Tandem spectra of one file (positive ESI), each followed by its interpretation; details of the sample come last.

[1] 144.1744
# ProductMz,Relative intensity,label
57.070,0.31,C4H9+
76.016,0.11,
88.112,0.22,C5H14N+
98.060,0.20,
135.845,0.12,
144.175,1.00,C9H22N+ (precursor)
Result: Ion C9H22N+, likely [M+H]+ of C9H21N; structure open. Likely class: Organonitrogen compounds. Estimated probability 0.74. The spectrum may be mixed. Eluted at 1.0 min. Collision energy 50.
Ranked candidates for C9H21N [M+H]+: 2-ethyl-4,4-dimethylpentan-1-amine, CCC(CN)CC(C)(C)C: 10%; nonan-1-amine, CCCCCCCCCN: 4%; something else: 86%

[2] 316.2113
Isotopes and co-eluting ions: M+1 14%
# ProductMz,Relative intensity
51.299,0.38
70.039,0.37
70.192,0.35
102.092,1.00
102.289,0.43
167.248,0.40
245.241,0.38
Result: The ion is C16H30NO5+. Some main peaks are unassigned, so the spectrum may be mixed. Eluted at 1.0 min. Collision energy 50.

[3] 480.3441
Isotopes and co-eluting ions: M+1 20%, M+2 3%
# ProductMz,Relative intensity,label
86.097,1.00,C5H12N+
104.108,0.67,C5H14NO+
125.000,0.75,C2H6O4P+
184.073,0.45,C5H15NO4P+
325.925,0.27,
480.344,0.46,C24H51NO6P+ (precursor)
Result: Ion C24H51NO6P+, likely [M+H]+ of C24H50NO6P; structure open. Likely class: Glycerophospholipids. Estimated probability 0.80. Eluted at 1.0 min. Collision energy 50.

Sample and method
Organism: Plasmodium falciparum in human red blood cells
MS platform: Thermo Orbitrap Exploris 240
Dose: 41 µM
Strain: PfD7-GFP
Material: red blood cells
Health: infected
Time: 8 h
Sample: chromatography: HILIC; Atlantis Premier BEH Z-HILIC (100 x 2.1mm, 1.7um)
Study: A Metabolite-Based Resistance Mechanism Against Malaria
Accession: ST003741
